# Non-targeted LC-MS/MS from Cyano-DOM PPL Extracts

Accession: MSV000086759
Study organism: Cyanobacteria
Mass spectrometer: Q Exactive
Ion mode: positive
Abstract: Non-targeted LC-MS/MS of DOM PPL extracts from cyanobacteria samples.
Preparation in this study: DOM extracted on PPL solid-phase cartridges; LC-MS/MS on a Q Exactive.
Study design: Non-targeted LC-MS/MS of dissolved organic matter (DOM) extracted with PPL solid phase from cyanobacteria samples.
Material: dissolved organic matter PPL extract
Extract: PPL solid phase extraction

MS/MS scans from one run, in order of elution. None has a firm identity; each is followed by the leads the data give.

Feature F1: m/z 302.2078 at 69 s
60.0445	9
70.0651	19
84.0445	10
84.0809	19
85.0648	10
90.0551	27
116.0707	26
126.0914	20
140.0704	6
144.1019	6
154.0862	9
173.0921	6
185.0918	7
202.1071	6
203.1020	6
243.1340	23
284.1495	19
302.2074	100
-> Mass differences fit C3H9N to 243.1340. Fragments with one fitting formula: 173.0921 C7H13N2O3+, 116.0707 C5H10NO2+, 90.0551 C3H8NO2+, 84.0809 C5H10N+, 84.0445 C4H6NO+, 70.0651 C4H8N+, 60.0445 C2H6NO+. Often a marker: 84.0809 (lysine or pipecolate immonium), 84.0445 (glutamate or glutamine fragment), 70.0651 (proline immonium); isomers are possible. Ranked ion formulas (unconfirmed): C14H28N3O4+ (score 0.28, explains 90%). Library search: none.

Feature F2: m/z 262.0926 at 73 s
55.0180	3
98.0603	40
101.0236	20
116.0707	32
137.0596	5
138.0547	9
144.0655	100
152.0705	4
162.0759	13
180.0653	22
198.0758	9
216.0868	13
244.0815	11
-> [M+H]+ of C10H15NO7; a weak lead is 2-(3-carboxypropanoylamino)hexanedioic acid, O=C(O)CCCC(NC(=O)CCC(=O)O)C(=O)O or something close to it. (p = 0.53).
Possible structures for C10H15NO7 [M+H]+ (probability): 2-(3-carboxypropanoylamino)hexanedioic acid, O=C(O)CCCC(NC(=O)CCC(=O)O)C(=O)O 44%; other 56%
Peak formulas, by exact mass: 98.0603 C5H8NO+; 101.0236 C4H5O3+; 116.0707 C5H10NO2+; 137.0596 C8H9O2+; 138.0547 C7H8NO2+; 144.0655 C6H10NO3+; 162.0759 C6H12NO4+; 180.0653 C9H10NO3+ (CH6O4 lost); 198.0758 C9H12NO4+ (CH2O2 + H2O lost); 216.0868 C9H14NO5+ (CH2O2 lost); 244.0815 C10H14NO6+ (H2O lost)

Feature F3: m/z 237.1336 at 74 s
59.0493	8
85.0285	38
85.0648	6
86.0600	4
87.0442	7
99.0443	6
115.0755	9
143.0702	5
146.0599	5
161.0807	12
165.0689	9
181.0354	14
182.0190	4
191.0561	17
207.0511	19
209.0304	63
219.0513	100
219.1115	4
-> Tentative composition C10H21O6+. This ion alone may not settle the call. Much of the strong signal is not assigned to this ion.

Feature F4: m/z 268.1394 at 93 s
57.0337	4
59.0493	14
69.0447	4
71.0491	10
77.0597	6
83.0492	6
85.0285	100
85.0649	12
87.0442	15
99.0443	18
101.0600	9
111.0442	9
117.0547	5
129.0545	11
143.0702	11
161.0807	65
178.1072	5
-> Ion C10H22NO7+, likely [M+NH4]+ of C10H18O7; structure open. (p = 0.77).
Peak formulas, by exact mass: 57.0337 C3H5O+; 59.0493 C3H7O+; 71.0491 C4H7O+; 77.0597 C3H9O2+; 83.0492 C5H7O+; 85.0285 C4H5O2+; 85.0649 C5H9O+; 87.0442 C4H7O2+; 99.0443 C5H7O2+; 101.0600 C5H9O2+; 111.0442 C6H7O2+; 117.0547 C5H9O3+; 129.0545 C6H9O3+; 143.0702 C7H11O3+; 161.0807 C7H13O4+; 178.1072 C7H16NO4+ (C3H6O3 lost)

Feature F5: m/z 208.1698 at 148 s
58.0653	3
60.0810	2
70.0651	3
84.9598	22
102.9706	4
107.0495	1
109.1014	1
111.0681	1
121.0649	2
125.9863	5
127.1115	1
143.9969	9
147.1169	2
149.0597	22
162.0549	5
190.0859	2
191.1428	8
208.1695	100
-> Tentative composition C13H22NO+. This spectrum alone may not be enough to confirm it.

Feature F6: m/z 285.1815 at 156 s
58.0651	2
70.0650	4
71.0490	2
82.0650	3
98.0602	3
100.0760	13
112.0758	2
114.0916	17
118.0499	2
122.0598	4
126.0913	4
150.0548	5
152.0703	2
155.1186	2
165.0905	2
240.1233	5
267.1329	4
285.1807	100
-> Mass differences fit C2H7N to 240.1233. Fragments with one fitting formula: 155.1186 C8H15N2O+, 118.0499 C4H8NO3+, 114.0916 C6H12NO+, 112.0758 C6H10NO+, 100.0760 C5H10NO+, 98.0602 C5H8NO+, 82.0650 C5H8N+, 70.0650 C4H8N+, 58.0651 C3H8N+. Often a marker: 70.0650 (proline immonium); isomers are possible. No confident formula. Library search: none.

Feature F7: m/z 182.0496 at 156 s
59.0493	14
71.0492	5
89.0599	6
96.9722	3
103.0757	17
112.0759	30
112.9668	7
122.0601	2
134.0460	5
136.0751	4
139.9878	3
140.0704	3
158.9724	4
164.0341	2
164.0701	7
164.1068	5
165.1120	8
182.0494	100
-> Tentative composition C6H8N5S+. This spectrum alone may not be enough to confirm it.

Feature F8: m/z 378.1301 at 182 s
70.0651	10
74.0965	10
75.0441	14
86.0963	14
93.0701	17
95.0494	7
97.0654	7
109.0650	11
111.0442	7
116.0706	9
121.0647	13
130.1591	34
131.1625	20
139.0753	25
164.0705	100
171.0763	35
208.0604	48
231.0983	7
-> Ranked ion formulas (unconfirmed): C17H20N3O7+ (score 0.89, explains 95%). Top candidate: [M+H]+ of C17H19N3O7. Under C17H20N3O7+: assigned ions: 231.0983 C9H15N2O5+, 208.0604 C10H10NO4+, 171.0763 C7H11N2O3+, 164.0705 C9H10NO2+, 139.0753 C8H11O2+, 121.0647 C8H9O+, 116.0706 C5H10NO2+, 111.0442 C6H7O2+, 109.0650 C7H9O+, 97.0654 C6H9O+, 95.0494 C6H7O+, 93.0701 C7H9+, 86.0963 C5H12N+, 75.0441 C3H7O2+, 74.0965 C4H12N+, 70.0651 C4H8N+. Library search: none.
